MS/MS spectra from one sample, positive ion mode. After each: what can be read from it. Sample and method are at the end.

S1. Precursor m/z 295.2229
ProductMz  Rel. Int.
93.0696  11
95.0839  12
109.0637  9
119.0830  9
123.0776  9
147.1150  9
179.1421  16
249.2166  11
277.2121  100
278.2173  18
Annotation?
Ion formula C18H31O3+; adduct and structure open. This scan alone may not settle the call. Elutes at 6.6 min.

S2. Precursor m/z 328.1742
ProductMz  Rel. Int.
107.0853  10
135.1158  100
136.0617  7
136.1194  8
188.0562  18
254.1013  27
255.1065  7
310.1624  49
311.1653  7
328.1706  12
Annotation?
C16H26NO6+; most likely C16H25NO6 as [M+H]+. No structure assigned. Confidence 0.85. Elutes at 3.2 min.
Annotated peaks: 310.1624 C16H24NO5+ loss of H2O | 254.1013 C12H16NO5+ loss of C4H10O | 188.0562 C7H10NO5+ | 136.0617 C4H10NO4+ | 135.1158 C10H15+ | 107.0853 C8H11+

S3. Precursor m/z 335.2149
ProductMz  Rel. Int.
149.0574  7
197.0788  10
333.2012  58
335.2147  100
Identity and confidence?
Ion formula probably C18H32NaO4+. This scan alone may not settle the call. Elutes at 6.2 min.

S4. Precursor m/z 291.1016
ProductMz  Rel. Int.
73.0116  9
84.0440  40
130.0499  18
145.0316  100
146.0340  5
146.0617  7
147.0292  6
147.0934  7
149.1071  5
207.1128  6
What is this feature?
[M+H]+ of C11H18N2O5S, probably Glutamyl-S-allylcysteine, C=CCSCC(NC(=O)CCC(N)C(=O)O)C(=O)O. Class: Carboxylic acids and derivatives. Confidence 0.79. Elutes at 0.7 min.
Ranked candidates for C11H18N2O5S [M+H]+: Glutamyl-S-allylcysteine, C=CCSCC(NC(=O)CCC(N)C(=O)O)C(=O)O: 0.79 | other: 0.21
Annotated peaks: 207.1128 C11H15N2O2+ loss of H4O3S | 149.1071 C9H13N2+ | 147.0934 C6H15N2S+ | 147.0292 C5H7O5+ | 146.0617 C6H12NOS+ | 145.0316 C6H9O2S+ (piece *C(CSCC=C)C(=O)O) | 130.0499 C5H8NO3+ (piece *C(=O)CCC(N)C(=O)O) | 84.0440 C4H6NO+ | 73.0116 C3H5S+

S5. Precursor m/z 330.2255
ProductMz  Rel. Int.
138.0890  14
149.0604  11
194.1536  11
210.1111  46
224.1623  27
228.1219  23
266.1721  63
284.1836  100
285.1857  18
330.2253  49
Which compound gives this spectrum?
Ion formula probably C17H32NO5+. Confidence 0.54. Elutes at 3.6 min.
Annotated peaks: 330.2253 precursor | 284.1836 C15H26NO4+ loss of C2H6O | 266.1721 C15H24NO3+ loss of C2H8O2 | 228.1219 C11H18NO4+ | 224.1623 C13H22NO2+ | 194.1536 C12H20NO+ | 149.0604 C9H9O2+

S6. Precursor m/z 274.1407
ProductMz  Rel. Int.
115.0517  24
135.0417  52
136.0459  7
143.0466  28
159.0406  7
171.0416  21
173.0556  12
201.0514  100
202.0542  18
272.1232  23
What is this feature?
Ion formula probably C16H20NO3+. This scan alone may not settle the call. Much of the strong signal is not assigned to this ion. Elutes at 5.6 min.

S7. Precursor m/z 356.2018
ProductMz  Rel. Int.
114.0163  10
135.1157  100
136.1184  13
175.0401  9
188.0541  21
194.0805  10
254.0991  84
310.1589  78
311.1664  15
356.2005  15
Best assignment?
C18H30NO6+; most likely C18H29NO6 as [M+H]+. No structure assigned. Confidence 0.76. Elutes at 3.9 min.
Annotated peaks: 254.0991 C12H16NO5+ | 194.0805 C10H12NO3+ | 188.0541 C7H10NO5+ | 175.0401 C10H7O3+ | 135.1157 C10H15+

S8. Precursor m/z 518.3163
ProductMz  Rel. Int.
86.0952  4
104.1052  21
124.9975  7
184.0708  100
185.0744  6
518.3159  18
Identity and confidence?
A weak lead: LPC 18:3, C26H48NO7P, [M+H]+. This scan alone may not settle the call. Confidence 0.59. Elutes at 6.5 min.
Annotated peaks: 184.0708 C5H15NO4P+ | 104.1052 C5H14NO+ | 86.0952 C5H12N+

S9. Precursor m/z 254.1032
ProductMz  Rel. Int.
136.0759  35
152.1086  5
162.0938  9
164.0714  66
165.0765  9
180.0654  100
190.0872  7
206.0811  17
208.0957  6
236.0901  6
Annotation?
C12H16NO5+; most likely C12H15NO5 as [M+H]+. No structure assigned. Confidence 0.73. Elutes at 1.1 min.
Annotated peaks: 236.0901 C12H14NO4+ loss of H2O | 208.0957 C11H14NO3+ loss of CH2O2 | 206.0811 C11H12NO3+ loss of CH4O2 | 190.0872 C11H12NO2+ loss of CH2O2 + H2O | 180.0654 C9H10NO3+ loss of C3H6O2 | 164.0714 C9H10NO2+ loss of C3H6O3 | 136.0759 C8H10NO+

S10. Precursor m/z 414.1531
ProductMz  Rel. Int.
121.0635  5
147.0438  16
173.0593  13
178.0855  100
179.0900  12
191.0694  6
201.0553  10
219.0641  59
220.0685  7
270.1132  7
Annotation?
Ion formula probably C22H24NO7+. Confidence 0.88. Elutes at 3.2 min.
Annotated peaks: 270.1132 C16H16NO3+ | 219.0641 C12H11O4+ | 201.0553 C12H9O3+ | 191.0694 C11H11O3+ | 178.0855 C10H12NO2+ | 173.0593 C11H9O2+ | 147.0438 C9H7O2+ | 121.0635 C8H9O+

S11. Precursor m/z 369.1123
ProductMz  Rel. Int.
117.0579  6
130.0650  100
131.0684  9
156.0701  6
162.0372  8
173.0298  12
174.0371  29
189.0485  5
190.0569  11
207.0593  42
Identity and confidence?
[M+H]+ of C16H20N2O6S, probably 3-Indolylmethyldesulfoglucosinolate, OCC1OC(SC(Cc2c[nH]c3ccccc23)=NO)C(O)C(O)C1O. Confidence 0.76. Elutes at 0.9 min.
Ranked candidates for C16H20N2O6S [M+H]+: 3-Indolylmethyldesulfoglucosinolate, OCC1OC(SC(Cc2c[nH]c3ccccc23)=NO)C(O)C(O)C1O: 0.76 | other: 0.24
Annotated peaks: 207.0593 C10H11N2OS+ (piece *SC(Cc1c[nH]c2ccccc12)=NO) | 189.0485 C10H9N2S+ | 174.0371 C10H8NS+ | 162.0372 C9H8NS+ | 130.0650 C9H8N+ indolylmethyl (quinolinium)

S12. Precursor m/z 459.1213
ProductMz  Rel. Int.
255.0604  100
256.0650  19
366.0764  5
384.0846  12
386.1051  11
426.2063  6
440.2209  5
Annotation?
[M+Na]+ of C21H24O10; a weak lead is Phloridzin, O=C(CCc1ccc(O)cc1)c1c(O)cc(O)cc1OC1OC(CO)C(O)C(O)C1O or something close to it. This scan alone may not settle the call. Confidence 0.65. Elutes at 4.2 min.
Ranked candidates for C21H24O10 [M+Na]+: Phloridzin, O=C(CCc1ccc(O)cc1)c1c(O)cc(O)cc1OC1OC(CO)C(O)C(O)C1O: 0.65 | Trilobatin, O=C(CCc1ccc(O)cc1)c1c(O)cc(OC2OC(CO)C(O)C(O)C2O)cc1O: 0.16 | other: 0.19
Annotated peaks: 255.0604 C13H12NaO4+

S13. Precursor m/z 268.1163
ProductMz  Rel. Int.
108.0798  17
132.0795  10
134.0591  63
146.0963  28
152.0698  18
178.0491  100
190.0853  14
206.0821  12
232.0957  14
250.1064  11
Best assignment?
Ion formula probably C13H18NO5+. Confidence 0.70. Elutes at 3.4 min.
Ranked candidates for C13H17NO5 [M+H]+: CCOC(=O)C(Cc1cccnc1)C(=O)OCCO (in silico): 0.07 | Dimethachlor Metabolite SYN 530561, COCCN(C(=O)CO)c1c(C)cccc1C(=O)O: 0.07 | other: 0.86
Annotated peaks: 250.1064 C13H16NO4+ loss of H2O | 232.0957 C13H14NO3+ loss of 2 H2O | 206.0821 C11H12NO3+ loss of C2H6O2 | 190.0853 C11H12NO2+ loss of C2H6O3 | 178.0491 C9H8NO3+ loss of C4H10O2 | 152.0698 C8H10NO2+ | 146.0963 C10H12N+ | 134.0591 C8H8NO+ | 132.0795 C9H10N+ | 108.0798 C7H10N+

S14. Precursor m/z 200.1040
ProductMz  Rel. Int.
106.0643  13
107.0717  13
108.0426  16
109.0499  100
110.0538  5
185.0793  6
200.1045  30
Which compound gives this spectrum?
Ion formula C13H14NO+; adduct and structure open. Much of the strong signal is not assigned to this ion. Elutes at 5.6 min.

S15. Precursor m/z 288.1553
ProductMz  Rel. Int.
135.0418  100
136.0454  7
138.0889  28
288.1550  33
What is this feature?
Ion formula probably C15H23NNaO3+. Confidence 0.72. Elutes at 6.0 min.
Annotated peaks: 288.1550 precursor | 138.0889 C6H13NNaO+ | 135.0418 C6H8NaO2+

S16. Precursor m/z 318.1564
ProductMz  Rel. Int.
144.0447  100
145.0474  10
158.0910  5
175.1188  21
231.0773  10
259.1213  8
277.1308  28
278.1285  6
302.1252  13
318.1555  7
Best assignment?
[M+H]+ of C15H19N5O3; best candidate, uncertain: N-(1H-indolyl-3-carbonyl)-arginine (2), N=C(N)NCCCC(NC(=O)c1c[nH]c2ccccc12)C(=O)O. Confidence 0.51. Elutes at 2.1 min.
Ranked candidates for C15H19N5O3 [M+H]+: N-(1H-indolyl-3-carbonyl)-arginine (2), N=C(N)NCCCC(NC(=O)c1c[nH]c2ccccc12)C(=O)O: 0.51 | other: 0.49
Annotated peaks: 318.1555 precursor | 302.1252 C14H16N5O3+ loss of CH4 | 277.1308 C13H17N4O3+ loss of C2H3N | 259.1213 C13H15N4O2+ loss of C2H5NO | 231.0773 C12H11N2O3+ loss of C3H9N3 | 175.1188 C6H15N4O2+ | 158.0910 C6H12N3O2+ | 144.0447 C9H6NO+

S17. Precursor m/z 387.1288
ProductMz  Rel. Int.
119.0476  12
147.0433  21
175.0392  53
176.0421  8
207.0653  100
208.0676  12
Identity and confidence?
Likely Sinapoylhexoside, COc1cc(C=CC(=O)OC2OC(CO)C(O)C(O)C2O)cc(OC)c1O or a close isomer (C17H22O10, [M+H]+). Class: Cinnamic acids and derivatives. Confidence 0.78. Elutes at 2.9 min.
Ranked candidates for C17H22O10 [M+H]+: COc1cc(C=CC(=O)OCC2OC(O)C(O)C(O)C2O)cc(OC)c1O: 0.11 | Sinapoylhexoside, COc1cc(C=CC(=O)OC2OC(CO)C(O)C(O)C2O)cc(OC)c1O: 0.10 | other: 0.79
Annotated peaks: 207.0653 C11H11O4+ | 175.0392 C10H7O3+ | 147.0433 C9H7O2+ | 119.0476 C8H7O+

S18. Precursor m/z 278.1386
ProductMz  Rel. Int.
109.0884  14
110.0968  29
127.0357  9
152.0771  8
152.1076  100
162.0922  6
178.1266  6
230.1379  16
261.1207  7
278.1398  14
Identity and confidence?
Ion formula probably C15H20NO4+. This scan alone may not settle the call. Confidence 0.70. Elutes at 0.8 min.
Annotated peaks: 278.1398 precursor | 162.0922 C10H12NO+ | 152.1076 C9H14NO+ | 110.0968 C7H12N+

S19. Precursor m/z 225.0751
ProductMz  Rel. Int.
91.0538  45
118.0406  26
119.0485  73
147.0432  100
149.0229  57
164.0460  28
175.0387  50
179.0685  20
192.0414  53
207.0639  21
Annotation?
[M+H]+ of C11H12O5; best candidate, uncertain: Sinapic acid, COc1cc(C=CC(=O)O)cc(OC)c1O. Class: Cinnamic acids and derivatives. Confidence 0.56. Elutes at 3.1 min.
Ranked candidates for C11H12O5 [M+H]+: Sinapic acid, COc1cc(C=CC(=O)O)cc(OC)c1O: 0.56 | 3-(3-hydroxy-4,5-dimethoxyphenyl)prop-2-enoic acid, COc1cc(C=CC(=O)O)cc(O)c1OC: 0.08 | other: 0.36
Annotated peaks: 207.0639 C11H11O4+ loss of H2O | 179.0685 C10H11O3+ loss of CH2O2 | 175.0387 C10H7O3+ loss of CH6O2 | 149.0229 C8H5O3+ loss of C3H8O2 | 147.0432 C9H7O2+ loss of C2H6O3 | 119.0485 C8H7O+ | 91.0538 C7H7+

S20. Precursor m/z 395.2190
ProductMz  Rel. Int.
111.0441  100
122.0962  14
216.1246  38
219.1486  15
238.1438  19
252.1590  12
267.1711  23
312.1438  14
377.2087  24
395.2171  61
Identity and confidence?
C20H31N2O6+; most likely C20H30N2O6 as [M+H]+. No structure assigned. Confidence 0.88. Elutes at 2.9 min.
Annotated peaks: 395.2171 precursor | 377.2087 C20H29N2O5+ loss of H2O | 312.1438 C15H22NO6+ loss of C5H9N | 252.1590 C14H22NO3+ | 238.1438 C13H20NO3+ | 219.1486 C13H19N2O+ | 122.0962 C8H12N+ | 111.0441 C6H7O2+

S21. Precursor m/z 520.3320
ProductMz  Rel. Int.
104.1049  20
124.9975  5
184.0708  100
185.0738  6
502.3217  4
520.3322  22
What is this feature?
A weak lead: LPC 18:2, C26H50NO7P, [M+H]+. Confidence 0.50. Elutes at 6.8 min.
Annotated peaks: 184.0708 C5H15NO4P+ | 104.1049 C5H14NO+

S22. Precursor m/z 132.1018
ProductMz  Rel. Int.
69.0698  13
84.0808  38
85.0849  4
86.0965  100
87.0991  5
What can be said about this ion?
C6H14NO2+; most likely C6H13NO2 as [M+H]+. No structure assigned. Class: Carboxylic acids and derivatives. Confidence 0.74. Elutes at 0.4 min.
Ranked candidates for C6H13NO2 [M+H]+: Isoleucine, CCC(C)C(N)C(=O)O: 0.18 | Leucine, CC(C)CC(N)C(=O)O: 0.08 | Norleucine, CCCCC(N)C(=O)O: 0.05 | other: 0.69
Annotated peaks: 86.0965 C5H12N+ loss of CH2O2 | 84.0808 C5H10N+ loss of CH4O2 | 69.0698 C5H9+ loss of CH5NO2

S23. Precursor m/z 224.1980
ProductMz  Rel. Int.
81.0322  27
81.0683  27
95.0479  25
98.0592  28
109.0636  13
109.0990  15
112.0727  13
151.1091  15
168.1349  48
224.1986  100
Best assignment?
Likely the lipid FA 10:2 amide of isobutylamine (C14H25NO, [M+H]+). Confidence 0.75. Elutes at 6.8 min.
Annotated peaks: 224.1986 precursor | 109.0636 C7H9O+ | 98.0592 C5H8NO+ | 95.0479 C6H7O+ | 81.0683 C6H9+ | 81.0322 C5H5O+

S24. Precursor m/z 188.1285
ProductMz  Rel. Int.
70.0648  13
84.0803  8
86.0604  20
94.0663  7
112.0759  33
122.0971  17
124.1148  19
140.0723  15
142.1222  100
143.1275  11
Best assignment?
C9H18NO3+; most likely C9H17NO3 as [M+H]+. No structure assigned. Confidence 0.82. Elutes at 0.4 min.
Ranked candidates for C9H17NO3 [M+H]+: 3-methyl-2-(2-oxopropylamino)pentanoic acid, CCC(C)C(NCC(C)=O)C(=O)O: 0.10 | 4-methyl-2-(2-oxopropylamino)pentanoic acid, CC(=O)CNC(CC(C)C)C(=O)O: 0.07 | other: 0.83
Annotated peaks: 142.1222 C8H16NO+ loss of CH2O2 | 122.0971 C8H12N+ loss of CH6O3 | 112.0759 C6H10NO+ loss of C3H8O2 | 94.0663 C6H8N+ loss of C3H10O3 | 86.0604 C4H8NO+ | 84.0803 C5H10N+ | 70.0648 C4H8N+

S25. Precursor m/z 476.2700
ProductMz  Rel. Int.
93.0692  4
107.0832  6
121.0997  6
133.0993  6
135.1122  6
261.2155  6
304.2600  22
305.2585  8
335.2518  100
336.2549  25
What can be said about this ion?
Ion formula probably C23H43NO7P+. This scan alone may not settle the call. Confidence 0.81. Elutes at 6.5 min.
Annotated peaks: 133.0993 C10H13+ | 121.0997 C9H13+ | 93.0692 C7H9+

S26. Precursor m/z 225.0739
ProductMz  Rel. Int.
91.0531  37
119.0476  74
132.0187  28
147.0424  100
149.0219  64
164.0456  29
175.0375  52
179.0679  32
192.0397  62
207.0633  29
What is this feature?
[M+H]+ of C11H12O5; best candidate, uncertain: Sinapic acid, COc1cc(C=CC(=O)O)cc(OC)c1O. Class: Cinnamic acids and derivatives. Confidence 0.56. Elutes at 3.7 min.
Ranked candidates for C11H12O5 [M+H]+: Sinapic acid, COc1cc(C=CC(=O)O)cc(OC)c1O: 0.56 | 3-(3-hydroxy-4,5-dimethoxyphenyl)prop-2-enoic acid, COc1cc(C=CC(=O)O)cc(O)c1OC: 0.08 | other: 0.36
Annotated peaks: 207.0633 C11H11O4+ loss of H2O | 179.0679 C10H11O3+ loss of CH2O2 | 175.0375 C10H7O3+ loss of CH6O2 | 149.0219 C8H5O3+ loss of C3H8O2 | 147.0424 C9H7O2+ loss of C2H6O3 | 119.0476 C8H7O+ | 91.0531 C7H7+

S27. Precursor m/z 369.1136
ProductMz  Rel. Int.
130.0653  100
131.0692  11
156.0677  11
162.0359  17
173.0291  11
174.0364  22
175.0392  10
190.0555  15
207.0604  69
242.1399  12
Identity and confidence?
[M+H]+ of C16H20N2O6S, probably 3-Indolylmethyldesulfoglucosinolate, OCC1OC(SC(Cc2c[nH]c3ccccc23)=NO)C(O)C(O)C1O. Confidence 0.75. Elutes at 1.3 min.
Ranked candidates for C16H20N2O6S [M+H]+: 3-Indolylmethyldesulfoglucosinolate, OCC1OC(SC(Cc2c[nH]c3ccccc23)=NO)C(O)C(O)C1O: 0.75 | other: 0.25
Annotated peaks: 174.0364 C10H8NS+ | 162.0359 C9H8NS+ | 130.0653 C9H8N+ indolylmethyl (quinolinium)

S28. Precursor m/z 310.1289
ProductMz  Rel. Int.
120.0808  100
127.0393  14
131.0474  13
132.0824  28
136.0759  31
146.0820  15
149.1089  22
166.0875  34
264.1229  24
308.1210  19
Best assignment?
Ion formula probably C15H20NO6+. Confidence 0.85. Elutes at 0.6 min.
Annotated peaks: 264.1229 C14H18NO4+ loss of CH2O2 | 166.0875 C9H12NO2+ | 146.0820 C6H12NO3+ | 136.0759 C8H10NO+ | 132.0824 C9H10N+ | 131.0474 C9H7O+ | 127.0393 C6H7O3+ | 120.0808 C8H10N+

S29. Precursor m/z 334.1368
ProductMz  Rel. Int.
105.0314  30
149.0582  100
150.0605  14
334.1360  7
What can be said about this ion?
[M+Na]+ of C19H21NO3; best candidate, uncertain: Piperettine, O=C(C=CC=CC=Cc1ccc2c(c1)OCO2)N1CCCCC1. Class: Benzodioxoles. This ion alone may not settle the call. Confidence 0.54. Elutes at 6.5 min.

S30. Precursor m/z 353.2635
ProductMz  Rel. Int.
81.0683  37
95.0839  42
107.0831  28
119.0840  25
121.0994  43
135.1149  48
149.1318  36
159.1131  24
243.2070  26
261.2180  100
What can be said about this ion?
C21H37O4+; most likely C21H36O4 as [M+H]+. No structure assigned. This scan alone may not settle the call. Confidence 0.85. Elutes at 6.8 min.
Annotated peaks: 261.2180 C18H29O+ loss of C3H8O3 | 149.1318 C11H17+ | 135.1149 C10H15+ | 121.0994 C9H13+ | 119.0840 C9H11+ | 95.0839 C7H11+ | 81.0683 C6H9+

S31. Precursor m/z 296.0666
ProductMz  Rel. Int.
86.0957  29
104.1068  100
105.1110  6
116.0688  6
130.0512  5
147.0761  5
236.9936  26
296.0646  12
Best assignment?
[M+K]+ of C8H20NO6P, probably Glycero-3-phosphocholine, C[N+](C)(C)CCOP(=O)([O-])OCC(O)CO. Class: Glycerophospholipids. Confidence 0.86. Elutes at 0.2 min.
Ranked candidates for C8H20NO6P [M+K]+: Glycero-3-phosphocholine, C[N+](C)(C)CCOP(=O)([O-])OCC(O)CO: 0.86 | other: 0.14
Annotated peaks: 296.0646 precursor | 236.9936 C5H11KO6P+ (piece *CCOP(=O)([O-])OCC(O)CO) | 130.0512 C5H8NO3+ | 116.0688 C5H10NO2+ | 104.1068 C5H14NO+ choline | 86.0957 C5H12N+

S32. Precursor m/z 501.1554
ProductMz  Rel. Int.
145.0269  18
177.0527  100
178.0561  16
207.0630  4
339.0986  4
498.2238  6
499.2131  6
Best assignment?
C22H29O13+; most likely C22H30O14 as [M+H-H2O]+. No structure assigned. Class: Cinnamic acids and derivatives. Confidence 0.85. Elutes at 3.7 min.
Ranked candidates for C22H30O14 [M+H-H2O]+: Sibiricose A5, COc1cc(C=CC(=O)OC2C(O)C(CO)OC2(CO)OC2OC(CO)C(O)C(O)C2O)ccc1O: 0.08 | Arillatose B, COc1cc(C=CC(=O)OCC2OC(OC3(CO)OC(CO)C(O)C3O)C(O)C(O)C2O)ccc1O: 0.06 | other: 0.86
Annotated peaks: 207.0630 C11H11O4+ | 177.0527 C10H9O3+ | 145.0269 C9H5O2+

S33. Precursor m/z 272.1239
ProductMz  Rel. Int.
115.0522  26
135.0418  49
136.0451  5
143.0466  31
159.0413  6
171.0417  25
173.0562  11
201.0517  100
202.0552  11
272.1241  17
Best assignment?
Ion formula C16H18NO3+; adduct and structure open. Much of the strong signal is not assigned to this ion. Elutes at 5.6 min.

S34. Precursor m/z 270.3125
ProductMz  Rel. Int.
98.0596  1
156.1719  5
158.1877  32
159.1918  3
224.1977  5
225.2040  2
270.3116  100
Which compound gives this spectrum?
Ion formula probably C18H40N+. This scan alone may not settle the call. Elutes at 6.7 min.

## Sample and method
Source given for the study: food metagenome
Mass spectrometer: maXis
Extract: ethanol-water (19:1)
Method: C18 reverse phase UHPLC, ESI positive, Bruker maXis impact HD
Material: Brussels_sprouts_cooked_from_fresh_fat_added_in_cooking
Setting: solid material, frozen
Food category: food_source_plant
Project: GFOP - Food - Beverage - Data set 1
Keywords: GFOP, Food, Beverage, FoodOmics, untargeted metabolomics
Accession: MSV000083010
